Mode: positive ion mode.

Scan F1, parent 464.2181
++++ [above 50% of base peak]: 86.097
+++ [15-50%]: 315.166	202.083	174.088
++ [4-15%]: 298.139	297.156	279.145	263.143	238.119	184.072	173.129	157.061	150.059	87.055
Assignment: C18H34N5O7S+; most likely C18H33N5O7S as [M+H]+. No structure assigned. Likely class: Polypeptides. Eluted at 118 s.
Assigned peaks: 315.166 C13H23N4O5+; 298.139 C17H20N3S+; 297.156 C13H21N4O4+; 263.143 C11H23N2O3S+; 238.119 C11H16N3O3+; 202.083 C7H12N3O4+; 184.072 C7H10N3O3+; 174.088 C6H12N3O3+; 173.129 C8H17N2O2+; 157.061 C6H9N2O3+; 150.059 C5H12NO2S+; 87.055 C3H7N2O+; 86.097 C5H12N+
Structure candidates for C18H33N5O7S [M+H]+, most likely first: CCC(C)C(NC(=O)C(CO)NC(=O)C(N)CC(N)=O)C(=O)NC(CCSC)C(=O)O (in silico), p=0.10; CSCCC(NC(=O)C(CC(C)C)NC(=O)C(CO)NC(=O)C(N)CC(N)=O)C(=O)O (in silico), p=0.06; something else, p=0.84

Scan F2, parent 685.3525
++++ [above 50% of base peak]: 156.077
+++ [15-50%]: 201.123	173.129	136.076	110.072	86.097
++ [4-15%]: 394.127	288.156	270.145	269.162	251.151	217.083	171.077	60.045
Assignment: C29H49N8O11+; most likely C29H48N8O11 as [M+H]+. No structure assigned. Eluted at 118 s.
Assigned peaks: 270.145 C12H20N3O4+; 269.162 C12H21N4O3+; 251.151 C12H19N4O2+; 201.123 C9H17N2O3+; 173.129 C8H17N2O2+; 171.077 C7H11N2O3+; 156.077 C6H10N3O2+; 136.076 C8H10NO+; 110.072 C5H8N3+; 86.097 C5H12N+; 60.045 C2H6NO+

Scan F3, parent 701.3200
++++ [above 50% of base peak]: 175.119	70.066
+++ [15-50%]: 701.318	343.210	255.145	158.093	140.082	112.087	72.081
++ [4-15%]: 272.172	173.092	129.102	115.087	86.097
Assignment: Ion formula probably C27H45N10O12+. Eluted at 118 s.
Assigned peaks: 701.318 C27H45N10O12+ (precursor); 272.172 C11H22N5O3+; 255.145 C11H19N4O3+; 175.119 C6H15N4O2+; 173.092 C7H13N2O3+; 158.093 C6H12N3O2+; 140.082 C6H10N3O+; 129.102 C6H13N2O+; 115.087 C5H11N2O+; 112.087 C5H10N3+; 86.097 C5H12N+; 72.081 C4H10N+; 70.066 C4H8N+
Structure candidates for C27H44N10O12 [M+H]+, most likely first: CC(N)C(=O)NCC(=O)NC(CC(=O)O)C(=O)NC(CC(=O)O)C(=O)NC(C)C(=O)N1CCCC1C(=O)NC(CCCN=C(N)N)C(=O)O, p=0.21; something else, p=0.79

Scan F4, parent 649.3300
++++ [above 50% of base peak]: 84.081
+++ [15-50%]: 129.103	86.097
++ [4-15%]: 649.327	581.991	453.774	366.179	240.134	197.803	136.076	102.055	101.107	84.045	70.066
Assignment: Ion formula probably C29H45N8O9+. This spectrum alone may not be enough to confirm it. Eluted at 119 s.
Assigned peaks: 649.327 C29H45N8O9+ (precursor); 240.134 C11H18N3O3+; 136.076 C8H10NO+; 129.103 C6H13N2O+; 102.055 C4H8NO2+; 101.107 C5H13N2+; 86.097 C5H12N+; 84.081 C5H10N+; 84.045 C4H6NO+; 70.066 C4H8N+

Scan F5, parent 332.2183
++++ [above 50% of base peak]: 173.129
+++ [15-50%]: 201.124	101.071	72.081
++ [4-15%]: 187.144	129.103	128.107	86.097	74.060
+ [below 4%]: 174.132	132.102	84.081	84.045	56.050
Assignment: C15H30N3O5+; most likely C15H29N3O5 as [M+H]+. No structure assigned. Eluted at 119 s.
Assigned peaks: 201.124 C9H17N2O3+; 187.144 C9H19N2O2+; 173.129 C8H17N2O2+; 129.103 C6H13N2O+; 128.107 C7H14NO+; 101.071 C4H9N2O+; 86.097 C5H12N+; 74.060 C3H8NO+; 72.081 C4H10N+
Structure candidates for C15H29N3O5 [M+H]+, most likely first: Thr-Val-Leu, CC(C)CC(NC(=O)C(NC(=O)C(N)C(C)O)C(C)C)C(=O)O, p=0.20; Thr-Val-Ile, CCC(C)C(NC(=O)C(NC(=O)C(N)C(C)O)C(C)C)C(=O)O, p=0.14; something else, p=0.66

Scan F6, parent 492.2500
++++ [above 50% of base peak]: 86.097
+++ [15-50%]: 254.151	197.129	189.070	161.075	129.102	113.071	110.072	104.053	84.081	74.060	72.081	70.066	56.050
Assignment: Ion formula probably C20H38N5O7S+. Eluted at 119 s.
Assigned peaks: 254.151 C12H20N3O3+; 197.129 C10H17N2O2+; 161.075 C6H13N2OS+; 129.102 C6H13N2O+; 113.071 C5H9N2O+; 110.072 C5H8N3+; 104.053 C4H10NS+; 86.097 C5H12N+; 84.081 C5H10N+; 74.060 C3H8NO+; 72.081 C4H10N+; 70.066 C4H8N+; 56.050 C3H6N+

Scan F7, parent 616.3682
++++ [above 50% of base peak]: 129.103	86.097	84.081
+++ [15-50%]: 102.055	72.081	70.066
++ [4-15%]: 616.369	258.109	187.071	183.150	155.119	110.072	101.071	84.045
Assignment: Ion formula probably C27H50N7O9+. Eluted at 121 s.
Assigned peaks: 616.369 C27H50N7O9+ (precursor); 258.109 C10H16N3O5+; 187.071 C7H11N2O4+; 183.150 C10H19N2O+; 155.119 C8H15N2O+; 129.103 C6H13N2O+; 110.072 C5H8N3+; 102.055 C4H8NO2+; 101.071 C4H9N2O+; 86.097 C5H12N+; 84.081 C5H10N+; 84.045 C4H6NO+; 72.081 C4H10N+; 70.066 C4H8N+

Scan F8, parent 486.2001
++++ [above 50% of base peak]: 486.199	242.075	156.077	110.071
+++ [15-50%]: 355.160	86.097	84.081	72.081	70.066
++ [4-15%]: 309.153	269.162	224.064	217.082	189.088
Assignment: C18H33N5NaO7S+; most likely C18H33N5O7S as [M+Na]+. No structure assigned. This ion alone may not settle the call. Eluted at 121 s.
Assigned peaks: 486.199 C18H33N5NaO7S+ (precursor); 355.160 C13H24N4NaO6+; 224.064 C7H11N3NaO4+; 217.082 C8H13N2O5+; 189.088 C7H13N2O4+; 156.077 C6H10N3O2+; 110.071 C5H8N3+; 86.097 C5H12N+; 84.081 C5H10N+; 72.081 C4H10N+; 70.066 C4H8N+

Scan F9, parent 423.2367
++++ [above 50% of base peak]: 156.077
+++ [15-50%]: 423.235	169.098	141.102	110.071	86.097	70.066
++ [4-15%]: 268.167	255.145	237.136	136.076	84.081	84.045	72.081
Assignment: C19H31N6O5+; most likely C19H30N6O5 as [M+H]+. No structure assigned. Likely class: Polypeptides. Eluted at 122 s.
Assigned peaks: 423.235 C19H31N6O5+ (precursor); 268.167 C13H22N3O3+; 255.145 C11H19N4O3+; 237.136 C11H17N4O2+; 169.098 C8H13N2O2+; 156.077 C6H10N3O2+; 141.102 C7H13N2O+; 136.076 C8H10NO+; 110.071 C5H8N3+; 86.097 C5H12N+; 84.081 C5H10N+; 84.045 C4H6NO+; 72.081 C4H10N+; 70.066 C4H8N+
Structure candidates for C19H30N6O5 [M+H]+, most likely first: CC(NC(=O)C1CCCN1)C(=O)NC(C(=O)NC(Cc1cnc[nH]1)C(=O)O)C(C)C (in silico), p=0.13; CC(N)C(=O)N1CCCC1C(=O)NC(C(=O)NC(Cc1cnc[nH]1)C(=O)O)C(C)C (in silico), p=0.08; something else, p=0.79

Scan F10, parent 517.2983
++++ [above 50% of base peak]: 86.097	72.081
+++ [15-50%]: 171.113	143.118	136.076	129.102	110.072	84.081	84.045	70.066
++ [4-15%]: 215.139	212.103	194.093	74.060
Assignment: Ion formula probably C22H41N6O8+. A better scan would help confirm this. Eluted at 123 s.
Assigned peaks: 215.139 C10H19N2O3+; 212.103 C9H14N3O3+; 194.093 C9H12N3O2+; 171.113 C8H15N2O2+; 143.118 C7H15N2O+; 136.076 C8H10NO+; 129.102 C6H13N2O+; 110.072 C5H8N3+; 86.097 C5H12N+; 84.081 C5H10N+; 84.045 C4H6NO+; 74.060 C3H8NO+; 72.081 C4H10N+; 70.066 C4H8N+

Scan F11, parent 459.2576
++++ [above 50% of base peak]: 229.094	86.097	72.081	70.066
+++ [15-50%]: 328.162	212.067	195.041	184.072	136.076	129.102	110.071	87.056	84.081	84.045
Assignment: By mass alone: 136.076 C8H10NO+, 129.102 C6H13N2O+, 110.071 C5H8N3+, 87.056 C3H7N2O+, 86.097 C5H12N+, 84.081 C5H10N+, 84.045 C4H6NO+, 72.081 C4H10N+, 70.066 C4H8N+. Commonly read as 136.076 (tyrosine immonium), 110.071 (histidine immonium), 84.081 (lysine or pipecolate immonium), though other structures fit. Eluted at 123 s.

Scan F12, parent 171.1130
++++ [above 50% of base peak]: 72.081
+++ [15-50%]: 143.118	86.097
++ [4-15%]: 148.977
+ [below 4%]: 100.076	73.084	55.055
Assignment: C8H15N2O2+; most likely C8H14N2O2 as [M+H]+. No structure assigned. Likely class: Carboxylic acids and derivatives. Eluted at 124 s.
Assigned peaks: 143.118 C7H15N2O+ loss of CO; 86.097 C5H12N+ loss of C3H3NO2; 72.081 C4H10N+ loss of C4H5NO2
Structure candidates for C8H14N2O2 [M+H]+, most likely first: 2-methyl-5-propan-2-yl-2,5-dihydropyrazine-3,6-diol, CC1N=C(O)C(C(C)C)N=C1O, p=0.35; something else, p=0.65

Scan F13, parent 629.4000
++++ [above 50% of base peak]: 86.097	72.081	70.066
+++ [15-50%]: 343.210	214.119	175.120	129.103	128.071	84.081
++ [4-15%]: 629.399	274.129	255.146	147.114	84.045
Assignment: C28H53N8O8+; most likely C28H52N8O8 as [M+H]+. No structure assigned. Eluted at 126 s.
Assigned peaks: 629.399 C28H53N8O8+ (precursor); 274.129 C12H20NO6+; 255.146 C11H19N4O3+; 214.119 C9H16N3O3+; 175.120 C6H15N4O2+; 147.114 C6H15N2O2+; 129.103 C6H13N2O+; 128.071 C6H10NO2+; 86.097 C5H12N+; 84.081 C5H10N+; 84.045 C4H6NO+; 72.081 C4H10N+; 70.066 C4H8N+

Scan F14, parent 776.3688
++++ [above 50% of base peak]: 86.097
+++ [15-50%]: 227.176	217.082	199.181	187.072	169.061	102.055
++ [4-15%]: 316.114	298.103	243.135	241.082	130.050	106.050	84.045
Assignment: By mass alone: 169.061 C7H9N2O3+, 130.050 C5H8NO3+, 106.050 C3H8NO3+, 102.055 C4H8NO2+, 86.097 C5H12N+, 84.045 C4H6NO+. Commonly read as 86.097 (leucine or isoleucine immonium), though other structures fit. Eluted at 126 s.

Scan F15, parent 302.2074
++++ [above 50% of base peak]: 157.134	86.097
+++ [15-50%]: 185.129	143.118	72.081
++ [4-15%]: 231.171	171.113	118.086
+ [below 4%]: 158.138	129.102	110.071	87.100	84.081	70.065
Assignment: [M+H]+ of C14H27N3O4; a weak lead is Ala-Ile-Val, CCC(C)C(NC(=O)C(C)N)C(=O)NC(C(=O)O)C(C)C or something close to it. Eluted at 127 s.
Assigned peaks: 231.171 C11H23N2O3+ loss of C3H5NO; 185.129 C9H17N2O2+; 171.113 C8H15N2O2+; 157.134 C8H17N2O+; 143.118 C7H15N2O+; 118.086 C5H12NO2+; 86.097 C5H12N+; 72.081 C4H10N+
Structure candidates for C14H27N3O4 [M+H]+, most likely first: Ala-Ile-Val, CCC(C)C(NC(=O)C(C)N)C(=O)NC(C(=O)O)C(C)C, p=0.57; Ala-Leu-Val, CC(C)CC(NC(=O)C(C)N)C(=O)NC(C(=O)O)C(C)C, p=0.06; something else, p=0.37

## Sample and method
Organism or sample type: Mus musculus
Instrument: Q Exactive
Preparation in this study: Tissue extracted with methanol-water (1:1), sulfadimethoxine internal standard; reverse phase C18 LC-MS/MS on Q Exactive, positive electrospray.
Material: colon
Method: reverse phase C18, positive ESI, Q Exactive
Extract: methanol-water (1:1)
Study: ABX 3D Mouse Plates 1-16
MassIVE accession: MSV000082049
